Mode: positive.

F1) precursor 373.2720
105.0715 (44)[C8H9+]  119.0871 (56)[C9H11+]  133.1014 (42)[C10H13+]  145.0989 (45)  147.1171 (39)[C11H15+]
159.1145 (44)  161.1345 (100)  187.1471 (50)[C14H19+ (C10H18O3 lost)]  201.1613 (58)  215.1795 (54)[C16H23+ (C8H14O3 lost)]
247.1668 (51)[C16H23O2+ (C8H14O lost)]  337.2481 (39)  356.2657 (43)  357.2786 (54)
Annotation: The ion is C24H37O3+. Class: Steroids and steroid derivatives. Estimated probability 0.94. Retention 513 s.

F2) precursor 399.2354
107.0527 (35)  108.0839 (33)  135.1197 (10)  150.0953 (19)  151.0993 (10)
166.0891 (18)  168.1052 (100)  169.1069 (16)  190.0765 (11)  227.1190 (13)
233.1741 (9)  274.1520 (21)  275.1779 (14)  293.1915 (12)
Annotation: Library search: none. No formula scored well. Retention 367 s.

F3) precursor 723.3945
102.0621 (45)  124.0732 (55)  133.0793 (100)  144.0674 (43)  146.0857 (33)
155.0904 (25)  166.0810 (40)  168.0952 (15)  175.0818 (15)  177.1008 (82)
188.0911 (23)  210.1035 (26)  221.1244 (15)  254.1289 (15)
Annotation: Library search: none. No formula scored well. Retention 397 s.

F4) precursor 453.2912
98.9857 (23)  128.0352 (32)[C5H6NO3+]  133.1015 (12)[C10H13+]  155.0114 (36)  155.0704 (18)[C8H11O3+]
165.0886 (12)  187.0323 (11)[C4H8N2NaO5+]  247.1381 (11)  282.2806 (11)[C18H36NO+ (C4H6NNaO5 lost)]  313.2643 (17)
314.2727 (11)  366.2606 (41)  391.2926 (12)[C21H40N2NaO3+ (CH2O3 lost)]  453.2887 (100)[C22H42N2NaO6+ precursor]
Annotation: Tentatively N-3-hydroxy-13-methyl-hexadecanoyl glycyl-serine, CC(C)CCCCCCCCCCCC(O)CC(=O)NCC(=O)NC(CO)C(=O)O or a related isomer (C22H42N2O6, [M+Na]+). This ion alone may not settle the call. Estimated probability 0.59. Retention 557 s.

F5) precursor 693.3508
173.1334 (14)[C13H17+]  187.1091 (44)[C8H15N2O3+]  201.1261 (18)  215.1038 (48)  215.1391 (14)[C10H19N2O3+]
218.1279 (9)[C12H16N3O+]  251.1088 (9)  259.1093 (10)  272.1331 (11)  279.1349 (100)
298.1423 (78)  299.1467 (12)  316.1530 (35)  397.2105 (21)
Annotation: Best ion formula, uncertain: C32H49N6O11+. A better scan would help confirm this. Estimated probability 0.55. Retention 233 s.

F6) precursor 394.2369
120.0838 (17)  136.0774 (100)[C8H10NO+]  137.0808 (11)  169.1356 (10)  191.1221 (8)
212.1452 (6)[C15H18N+ (C5H14N2O5 lost)]  224.0990 (6)  233.1336 (6)[C18H17+ (C2H15N3O5 lost)]  249.1627 (16)  307.1395 (6)
309.1530 (9)  327.1703 (11)[C19H23N2O3+ (CH9NO2 lost)]  329.1852 (11)[C19H25N2O3+ (CH7NO2 lost)]  347.1890 (6)
Annotation: Best ion formula, uncertain: C20H32N3O5+. Estimated probability 0.58. Retention 213 s.
Possible structures for C20H31N3O5 [M+H]+ (probability): 0.05 Tyr-Leu-Val, CC(C)CC(NC(=O)C(N)Cc1ccc(O)cc1)C(=O)NC(C(=O)O)C(C)C; 0.05 Tyr-Val-Leu, CC(C)CC(NC(=O)C(NC(=O)C(N)Cc1ccc(O)cc1)C(C)C)C(=O)O; 0.90 not listed

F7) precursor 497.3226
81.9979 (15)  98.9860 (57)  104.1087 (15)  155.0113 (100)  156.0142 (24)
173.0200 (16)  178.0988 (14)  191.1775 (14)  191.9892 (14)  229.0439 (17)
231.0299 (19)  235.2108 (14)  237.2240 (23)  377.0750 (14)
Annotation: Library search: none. No formula scored well. Low-mass fragments fit 104.1087 C5H14NO+. Retention 700 s.

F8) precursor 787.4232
133.0856 (17)[C6H13O3+]  155.0715 (6)[C8H11O3+]  175.0953 (6)[C8H15O4+]  177.1109 (10)[C8H17O4+]  221.1318 (7)
349.1788 (11)  393.2060 (10)  525.2814 (7)  526.2802 (5)  569.3068 (6)
784.4111 (6)  784.9139 (8)  785.4229 (6)  787.4241 (100)[C41H64NaO13+ precursor]
Annotation: Best ion formula, uncertain: C41H64NaO13+. Estimated probability 0.66. Retention 309 s.
Possible structures for C41H64O13 [M+Na]+ (probability): 0.22 digitoxin, CC1OC(OC2C(O)CC(OC3C(O)CC(OC4CCC5(C)C(CCC6C5CCC5(C)C(C7=CC(=O)OC7)CCC65O)C4)OC3C)OC2C)CC(O)C1O; 0.78 not listed

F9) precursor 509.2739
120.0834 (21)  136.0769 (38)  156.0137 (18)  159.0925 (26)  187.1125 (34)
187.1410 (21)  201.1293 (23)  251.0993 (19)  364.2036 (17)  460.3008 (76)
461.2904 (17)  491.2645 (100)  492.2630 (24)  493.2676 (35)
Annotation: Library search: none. No formula scored well. Losses from the precursor: H2O to 491.2645. Retention 225 s.

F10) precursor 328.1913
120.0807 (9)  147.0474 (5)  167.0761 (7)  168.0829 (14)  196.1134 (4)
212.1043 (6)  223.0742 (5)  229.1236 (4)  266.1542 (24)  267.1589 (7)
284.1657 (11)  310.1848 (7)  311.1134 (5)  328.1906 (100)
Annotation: Best ion formula, uncertain: C20H26NO3+. Retention 278 s.

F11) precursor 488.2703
143.1177 (100)[C7H15N2O+]  166.0554 (24)  171.1086 (41)  172.1177 (24)[C6H14N5O+]  173.1268 (24)
183.1116 (26)[C9H15N2O2+]  197.1226 (27)[C5H17N4O4+]  201.0863 (24)[C8H13N2O4+]  201.1203 (25)  212.1011 (22)
215.1454 (23)[C15H19O+]  240.0942 (23)[C5H14N5O6+]  247.0723 (23)[C12H11N2O4+]  297.0995 (22)[C14H17O7+ (C7H21N5O lost)]
Annotation: Best ion formula, uncertain: C21H38N5O8+. A better scan would help confirm this. Estimated probability 0.73. Retention 179 s.

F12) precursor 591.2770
146.0599 (100)[C9H8NO+]  147.0624 (17)  180.1362 (35)  181.1402 (30)  182.0782 (21)[C4H12N3O5+]
203.0780 (55)[C6H11N4O4+]  203.1142 (18)[C7H15N4O3+]  208.1350 (33)[C12H18NO2+]  219.0751 (31)[C11H11N2O3+]  236.1048 (49)
265.0840 (27)  282.1122 (19)[C17H16NO3+]  327.1374 (24)  366.1388 (17)
Annotation: Best ion formula, uncertain: C32H39N4O7+. Estimated probability 0.54. Retention 440 s.

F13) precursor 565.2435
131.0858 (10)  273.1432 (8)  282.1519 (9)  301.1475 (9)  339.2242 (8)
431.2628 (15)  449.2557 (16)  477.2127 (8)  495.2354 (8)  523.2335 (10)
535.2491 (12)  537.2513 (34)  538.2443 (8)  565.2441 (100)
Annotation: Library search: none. No formula scored well. Losses from the precursor: CO to 537.2513, C2H2O to 523.2335. Retention 615 s.

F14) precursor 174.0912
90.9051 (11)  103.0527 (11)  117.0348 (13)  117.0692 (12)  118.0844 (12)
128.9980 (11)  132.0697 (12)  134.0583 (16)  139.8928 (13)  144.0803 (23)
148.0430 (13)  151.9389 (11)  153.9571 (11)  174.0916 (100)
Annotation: C11H12NO+; most likely C11H11NO as [M+H]+. No structure assigned. Retention 46 s.

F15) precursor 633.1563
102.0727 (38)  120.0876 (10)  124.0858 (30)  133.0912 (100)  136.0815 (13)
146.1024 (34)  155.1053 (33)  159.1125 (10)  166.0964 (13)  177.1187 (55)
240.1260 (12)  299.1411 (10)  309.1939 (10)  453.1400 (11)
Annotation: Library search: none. No formula scored well. Retention 371 s.

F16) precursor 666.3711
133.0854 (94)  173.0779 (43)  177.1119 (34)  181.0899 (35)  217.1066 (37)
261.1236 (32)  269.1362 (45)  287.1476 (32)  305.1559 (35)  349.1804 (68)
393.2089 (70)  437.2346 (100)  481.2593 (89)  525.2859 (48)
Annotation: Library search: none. Formula candidates: C31H56NO14+ (score 0.16, explains 95%). Retention 297 s.

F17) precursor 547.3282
102.0678 (55)  124.0803 (40)  131.0615 (11)  133.0859 (100)[C6H13O3+]  144.0766 (17)
146.0932 (27)  152.0583 (12)  166.0885 (21)  168.1048 (11)  174.0715 (13)
177.1108 (55)[C8H17O4+]  188.1006 (14)  196.0845 (18)  221.1361 (14)[C10H21O5+]
Annotation: [M+H]+ of C24H50O13; best candidate, uncertain: dodecaethylene glycol, OCCOCCOCCOCCOCCOCCOCCOCCOCCOCCOCCOCCO. Estimated probability 0.67. Retention 396 s.
Possible structures for C24H50O13 [M+H]+ (probability): 0.67 dodecaethylene glycol, OCCOCCOCCOCCOCCOCCOCCOCCOCCOCCOCCOCCO; 0.33 not listed

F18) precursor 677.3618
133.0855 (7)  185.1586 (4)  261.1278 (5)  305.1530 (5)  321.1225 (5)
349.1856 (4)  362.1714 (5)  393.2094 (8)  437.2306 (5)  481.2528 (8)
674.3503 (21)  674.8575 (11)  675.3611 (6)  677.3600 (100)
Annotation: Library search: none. No formula scored well. Retention 293 s.

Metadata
Sample origin: Homo sapiens
MS platform: maXis
Study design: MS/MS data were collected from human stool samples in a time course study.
Method: maXis instrument, MS/MS
Material: stool
Project: Human Stool Study from Human Stool
